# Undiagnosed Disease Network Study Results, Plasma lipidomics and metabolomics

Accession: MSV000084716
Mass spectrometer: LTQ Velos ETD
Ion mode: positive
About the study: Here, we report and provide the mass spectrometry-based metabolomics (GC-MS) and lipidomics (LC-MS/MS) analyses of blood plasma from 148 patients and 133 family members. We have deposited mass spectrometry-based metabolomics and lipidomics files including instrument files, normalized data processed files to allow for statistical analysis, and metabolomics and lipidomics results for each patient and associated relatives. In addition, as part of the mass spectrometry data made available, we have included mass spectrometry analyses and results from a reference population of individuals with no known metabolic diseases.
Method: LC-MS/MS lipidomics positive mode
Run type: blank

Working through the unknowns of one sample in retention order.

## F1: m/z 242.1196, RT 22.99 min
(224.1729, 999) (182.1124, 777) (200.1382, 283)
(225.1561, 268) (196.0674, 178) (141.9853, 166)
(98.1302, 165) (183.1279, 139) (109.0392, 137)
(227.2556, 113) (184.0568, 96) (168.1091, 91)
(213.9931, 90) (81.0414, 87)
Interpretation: Not annotated.

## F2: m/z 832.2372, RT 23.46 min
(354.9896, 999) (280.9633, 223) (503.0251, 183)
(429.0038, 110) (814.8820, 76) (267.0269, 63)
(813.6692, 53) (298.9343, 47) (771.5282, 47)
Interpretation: Reads as siloxane background ion. This scan alone may not settle the call. Estimated probability 0.93.

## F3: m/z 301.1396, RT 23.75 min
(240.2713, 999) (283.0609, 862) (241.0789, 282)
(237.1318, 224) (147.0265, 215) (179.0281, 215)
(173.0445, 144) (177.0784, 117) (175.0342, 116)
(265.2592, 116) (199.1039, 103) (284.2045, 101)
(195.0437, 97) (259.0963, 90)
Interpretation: The ion is C16H22NaO4+. Another ion of the same compound would help confirm this.

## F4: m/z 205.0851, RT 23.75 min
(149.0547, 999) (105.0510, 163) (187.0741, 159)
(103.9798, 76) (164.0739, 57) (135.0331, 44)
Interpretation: Best ion formula, uncertain: C12H13O3+. This scan alone may not settle the call. Much of the strong signal is not assigned to this ion.

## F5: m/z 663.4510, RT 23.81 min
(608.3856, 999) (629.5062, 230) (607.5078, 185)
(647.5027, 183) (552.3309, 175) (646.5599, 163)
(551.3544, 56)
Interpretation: The ion is C42H64O4P+. This scan alone may not settle the call. Much of the strong signal is not assigned to this ion.

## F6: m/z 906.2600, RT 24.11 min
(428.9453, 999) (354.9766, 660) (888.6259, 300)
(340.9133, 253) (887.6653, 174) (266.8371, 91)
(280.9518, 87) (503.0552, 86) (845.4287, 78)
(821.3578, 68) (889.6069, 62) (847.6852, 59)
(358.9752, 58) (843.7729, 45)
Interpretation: Reads as siloxane background ion. This scan alone may not settle the call. Estimated probability 0.93.

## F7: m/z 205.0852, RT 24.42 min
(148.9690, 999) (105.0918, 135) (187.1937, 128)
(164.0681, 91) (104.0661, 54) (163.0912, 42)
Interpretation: Best ion formula, uncertain: C12H13O3+. This scan alone may not settle the call. Much of the strong signal is not assigned to this ion.

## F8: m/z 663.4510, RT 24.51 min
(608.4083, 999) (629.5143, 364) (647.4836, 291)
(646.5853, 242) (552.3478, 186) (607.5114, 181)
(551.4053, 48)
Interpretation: The ion is C42H64O4P+. This scan alone may not settle the call. Much of the strong signal is not assigned to this ion.
